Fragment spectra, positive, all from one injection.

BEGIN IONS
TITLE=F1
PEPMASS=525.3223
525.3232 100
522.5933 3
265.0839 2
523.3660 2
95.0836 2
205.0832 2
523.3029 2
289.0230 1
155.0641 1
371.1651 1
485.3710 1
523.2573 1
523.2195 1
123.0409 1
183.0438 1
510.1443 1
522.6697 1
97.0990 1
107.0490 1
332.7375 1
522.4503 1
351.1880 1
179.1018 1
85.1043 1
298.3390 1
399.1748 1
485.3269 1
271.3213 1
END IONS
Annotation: Small ions: 107.0490 C7H7O+. No confident formula. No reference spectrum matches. Elutes at 11.6 min.

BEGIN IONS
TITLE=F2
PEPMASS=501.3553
501.3560 100 C29H50NaO5+ (precursor)
375.2882 16 C24H39O3+ (loss of C5H11NaO2)
376.2944 3
499.2568 1
179.0717 1
357.2772 1
377.2996 1
END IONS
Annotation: C29H50NaO5+; most likely C29H50O5 as [M+Na]+. No structure assigned. Another ion of the same compound would help confirm this. Estimated probability 0.72. Elutes at 11.6 min.

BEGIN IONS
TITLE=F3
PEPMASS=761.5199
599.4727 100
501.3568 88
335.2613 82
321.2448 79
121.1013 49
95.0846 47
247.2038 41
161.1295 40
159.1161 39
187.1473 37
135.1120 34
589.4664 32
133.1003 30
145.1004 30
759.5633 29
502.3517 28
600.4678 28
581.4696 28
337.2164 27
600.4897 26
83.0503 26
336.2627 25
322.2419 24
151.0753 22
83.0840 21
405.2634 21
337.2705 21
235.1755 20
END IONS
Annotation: Best ion formula, uncertain: C44H73O10+. Elutes at 11.6 min.

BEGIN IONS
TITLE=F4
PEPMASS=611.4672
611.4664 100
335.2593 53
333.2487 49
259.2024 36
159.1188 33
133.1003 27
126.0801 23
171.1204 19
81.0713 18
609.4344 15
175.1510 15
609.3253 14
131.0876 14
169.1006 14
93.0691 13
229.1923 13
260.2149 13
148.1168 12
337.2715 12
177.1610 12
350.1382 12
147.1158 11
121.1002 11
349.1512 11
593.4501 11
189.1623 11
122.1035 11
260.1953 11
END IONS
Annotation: Ion formula C39H63O5+; adduct and structure open. Some main peaks are unassigned, so the spectrum may be mixed. Elutes at 11.6 min.

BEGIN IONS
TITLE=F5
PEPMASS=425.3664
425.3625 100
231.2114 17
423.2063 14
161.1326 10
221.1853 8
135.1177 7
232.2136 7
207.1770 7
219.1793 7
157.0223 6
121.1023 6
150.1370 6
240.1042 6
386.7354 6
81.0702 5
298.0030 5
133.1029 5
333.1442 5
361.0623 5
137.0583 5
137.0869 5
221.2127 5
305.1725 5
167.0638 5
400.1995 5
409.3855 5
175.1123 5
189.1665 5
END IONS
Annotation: Small ions: 161.1326 C12H17+, 81.0702 C6H9+. No confident formula. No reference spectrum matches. Elutes at 11.6 min.

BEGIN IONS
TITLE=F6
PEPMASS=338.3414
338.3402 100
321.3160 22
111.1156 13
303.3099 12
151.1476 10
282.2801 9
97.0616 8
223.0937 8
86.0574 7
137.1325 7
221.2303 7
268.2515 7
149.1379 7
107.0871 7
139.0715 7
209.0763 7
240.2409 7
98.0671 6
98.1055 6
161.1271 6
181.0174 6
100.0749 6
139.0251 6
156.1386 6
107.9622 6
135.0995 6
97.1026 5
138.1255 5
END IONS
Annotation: Best ion formula, uncertain: C22H44NO+. Elutes at 11.8 min.

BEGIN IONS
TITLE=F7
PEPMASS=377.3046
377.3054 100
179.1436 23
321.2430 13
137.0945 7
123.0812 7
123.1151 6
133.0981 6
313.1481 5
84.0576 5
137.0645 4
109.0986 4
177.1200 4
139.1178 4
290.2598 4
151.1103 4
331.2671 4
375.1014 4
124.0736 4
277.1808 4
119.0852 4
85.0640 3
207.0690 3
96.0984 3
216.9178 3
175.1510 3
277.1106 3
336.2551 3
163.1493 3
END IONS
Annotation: Best ion formula, uncertain: C24H41O3+. Elutes at 11.8 min.

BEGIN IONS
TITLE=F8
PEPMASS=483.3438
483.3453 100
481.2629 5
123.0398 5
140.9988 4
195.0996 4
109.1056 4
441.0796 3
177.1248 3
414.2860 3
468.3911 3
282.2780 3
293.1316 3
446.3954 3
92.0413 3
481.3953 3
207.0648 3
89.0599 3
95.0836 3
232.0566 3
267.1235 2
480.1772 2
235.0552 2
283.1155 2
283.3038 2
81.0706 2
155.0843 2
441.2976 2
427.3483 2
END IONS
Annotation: Best ion formula, uncertain: C29H48NaO4+. Another ion of the same compound would help confirm this. Elutes at 11.8 min.

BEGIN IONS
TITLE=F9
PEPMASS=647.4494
647.4492 100 C36H64NaO8+ (precursor)
335.1831 20 C17H28NaO5+
391.2083 11 C20H32NaO6+
336.1857 5
645.4928 2
313.2804 1
392.2141 1
644.2914 1
644.4692 1
520.4127 1
519.3954 1
123.0424 1 C5H8NaO2+
277.1803 1
245.2239 1
337.1870 1
388.6933 1
276.2006 1
391.1527 1
179.0748 1
81.0747 1
END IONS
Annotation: C36H64NaO8+; most likely C36H64O8 as [M+Na]+. No structure assigned. Estimated probability 0.80. Elutes at 11.4 min.

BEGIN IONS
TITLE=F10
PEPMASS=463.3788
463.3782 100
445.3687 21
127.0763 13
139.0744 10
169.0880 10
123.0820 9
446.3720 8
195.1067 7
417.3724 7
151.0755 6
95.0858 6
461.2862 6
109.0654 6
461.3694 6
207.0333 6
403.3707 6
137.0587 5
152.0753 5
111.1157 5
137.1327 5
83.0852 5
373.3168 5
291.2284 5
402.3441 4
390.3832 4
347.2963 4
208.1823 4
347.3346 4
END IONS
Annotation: Best ion formula, uncertain: C29H51O4+. Elutes at 11.5 min.

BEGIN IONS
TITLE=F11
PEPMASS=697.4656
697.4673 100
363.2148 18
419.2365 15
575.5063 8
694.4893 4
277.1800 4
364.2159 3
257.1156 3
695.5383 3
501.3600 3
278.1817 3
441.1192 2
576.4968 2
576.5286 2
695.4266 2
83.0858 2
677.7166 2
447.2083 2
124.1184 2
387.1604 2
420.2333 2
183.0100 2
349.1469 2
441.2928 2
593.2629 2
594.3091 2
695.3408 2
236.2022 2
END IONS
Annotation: Small ions: 83.0858 C6H11+. No confident formula. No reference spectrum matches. Elutes at 11.7 min.

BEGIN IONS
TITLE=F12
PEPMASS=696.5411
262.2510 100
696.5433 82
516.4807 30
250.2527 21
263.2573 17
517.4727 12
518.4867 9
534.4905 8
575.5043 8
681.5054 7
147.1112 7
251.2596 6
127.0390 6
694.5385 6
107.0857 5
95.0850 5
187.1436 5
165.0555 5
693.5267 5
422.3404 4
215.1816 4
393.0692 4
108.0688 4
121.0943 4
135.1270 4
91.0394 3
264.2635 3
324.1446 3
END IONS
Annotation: Ion formula C40H74NO8+; adduct and structure open. A better scan would help confirm this. Elutes at 11.5 min.

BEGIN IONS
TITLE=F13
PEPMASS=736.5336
736.5333 100 C40H75NNaO9+ (precursor)
482.3065 1 C24H45NNaO7+
320.2590 1
734.0319 1
185.0449 1 C8H9O5+
262.2547 1
390.2900 1 C28H38O+•
END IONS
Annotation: Best ion formula, uncertain: C40H75NNaO9+. A better scan would help confirm this. Estimated probability 0.69. Elutes at 11.5 min.

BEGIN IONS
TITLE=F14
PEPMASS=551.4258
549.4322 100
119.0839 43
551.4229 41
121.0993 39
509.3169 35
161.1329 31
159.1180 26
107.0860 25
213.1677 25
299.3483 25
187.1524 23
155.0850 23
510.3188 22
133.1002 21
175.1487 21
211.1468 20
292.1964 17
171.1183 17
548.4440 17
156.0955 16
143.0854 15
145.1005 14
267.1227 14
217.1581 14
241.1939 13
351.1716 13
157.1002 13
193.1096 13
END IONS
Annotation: Ion formula C40H55O+; adduct and structure open. A better scan would help confirm this. Elutes at 11.7 min.

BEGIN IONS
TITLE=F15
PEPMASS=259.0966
259.0971 100 C15H15O4+ (precursor)
229.0501 25 C13H9O4+ (loss of C2H6)
201.0531 11
227.0710 9
205.0492 7 C11H9O4+ (loss of C4H6)
217.0512 7
189.0552 6 C11H9O3+ (loss of C4H6O)
244.0756 5
230.0510 5
243.0645 4 C14H11O4+ (loss of CH4)
217.0843 3
161.0601 3 C10H9O2+ (loss of C5H6O2)
213.0561 2
228.0722 2
203.0661 2
173.0589 2 C11H9O2+ (loss of C4H6O2)
215.0318 2
229.0905 2
202.0291 2
177.0539 2 C10H9O3+ (loss of C5H6O)
202.0557 2
190.0566 2
231.0600 2
185.0564 1
226.0591 1
153.0712 1
206.0499 1
187.0350 1
END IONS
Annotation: [M+H]+ of C15H14O4; a weak lead is Xanthoxyletin, COc1c2c(cc3oc(=O)ccc13)OC(C)(C)C=C2 or something close to it. A better scan would help confirm this. Estimated probability 0.54. Elutes at 11.6 min.
Chance of each structure for C15H14O4 [M+H]+: 4-methoxy-8,8-dimethylpyrano[2,3-f]chromen-2-one, COc1cc(=O)oc2c3c(ccc12)OC(C)(C)C=C3, p=13%; Alloxanthoxyletin, COc1cc2oc(=O)ccc2c2c1C=CC(C)(C)O2, p=10%; Xanthoxyletin, COc1c2c(cc3oc(=O)ccc13)OC(C)(C)C=C2, p=9%; 5-Methoxyseselin, COc1cc2c(c3oc(=O)ccc13)C=CC(C)(C)O2, p=8%; 5-methoxy-2,2-dimethylpyrano[3,2-h]chromen-9-one, COc1cc2ccc(=O)oc2c2c1C=CC(C)(C)O2, p=4%; not listed, p=56%

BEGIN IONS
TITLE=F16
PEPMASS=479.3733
127.0748 100 C7H11O2+
129.0543 86 C6H9O3+
479.3685 43 C29H51O5+ (precursor)
85.1013 32 C6H13+
353.3026 21
289.2863 19
128.0812 17
130.0563 16
101.0617 16
177.1656 16
307.2989 15 C21H39O+ (loss of C8H12O4)
139.0729 15
255.1965 14
153.0890 14
99.1172 14 C7H15+
99.0775 13
143.0710 13
141.1626 13 C10H21+
213.1436 13
433.3676 13 C28H49O3+ (loss of CH2O2)
95.0831 12
219.2116 12
81.0701 11 C6H9+
163.1488 11
111.1154 11
171.1045 11
167.1118 9
241.1797 9 C14H25O3+
END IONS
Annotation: Best ion formula, uncertain: C29H51O5+. A better scan would help confirm this. Estimated probability 0.81. Elutes at 11.6 min.
Chance of each structure for C29H50O5 [M+H]+: Homocastasterone, CCC(C(C)C)C(O)C(O)C(C)C1CCC2C3CC(=O)C4CC(O)C(O)CC4(C)C3CCC12C, p=6%; CCC(C(C)C)C(O)C(O)C(C)C1CCC2C3CC(=O)C4(O)CC(O)CCC4(C)C3CCC12C, p=4%; not listed, p=90%

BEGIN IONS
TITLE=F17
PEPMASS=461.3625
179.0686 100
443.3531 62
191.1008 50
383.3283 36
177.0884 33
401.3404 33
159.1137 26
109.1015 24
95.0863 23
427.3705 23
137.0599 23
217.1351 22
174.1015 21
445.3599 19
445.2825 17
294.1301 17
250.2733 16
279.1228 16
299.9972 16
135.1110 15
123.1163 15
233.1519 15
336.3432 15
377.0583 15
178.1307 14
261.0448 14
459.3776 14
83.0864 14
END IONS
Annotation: Mass differences fit C2H4O2 to 401.3404. Small ions: 137.0599 C8H9O2+, 123.1163 C9H15+, 109.1015 C8H13+. No confident formula. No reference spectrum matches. Elutes at 11.8 min.

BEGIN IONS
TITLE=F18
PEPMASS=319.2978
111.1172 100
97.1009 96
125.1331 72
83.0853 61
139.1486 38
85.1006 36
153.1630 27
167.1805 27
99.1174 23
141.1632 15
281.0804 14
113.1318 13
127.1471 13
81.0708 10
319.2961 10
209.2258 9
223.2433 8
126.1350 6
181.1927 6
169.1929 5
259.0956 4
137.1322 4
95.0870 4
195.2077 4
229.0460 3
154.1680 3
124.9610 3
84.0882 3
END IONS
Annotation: Small ions: 153.1630 C11H21+, 141.1632 C10H21+, 113.1318 C8H17+, 97.1009 C7H13+, 85.1006 C6H13+, 83.0853 C6H11+. No confident formula. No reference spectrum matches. Elutes at 11.4 min.

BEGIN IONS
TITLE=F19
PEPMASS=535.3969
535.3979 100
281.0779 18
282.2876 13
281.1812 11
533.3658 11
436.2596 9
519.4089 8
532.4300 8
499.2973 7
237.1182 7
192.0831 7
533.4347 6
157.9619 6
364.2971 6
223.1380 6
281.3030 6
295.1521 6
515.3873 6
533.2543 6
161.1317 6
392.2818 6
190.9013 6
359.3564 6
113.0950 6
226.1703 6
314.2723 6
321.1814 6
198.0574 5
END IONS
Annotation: Best ion formula, uncertain: C30H56NaO6+. Elutes at 11.7 min.

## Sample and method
Organism or sample type: Citrus sinensis
MS platform: maXis 4G
Preparation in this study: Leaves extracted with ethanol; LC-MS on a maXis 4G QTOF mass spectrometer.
Material: leaf
Extract: ethanol
Method: maXis 4G LC-MS
Project: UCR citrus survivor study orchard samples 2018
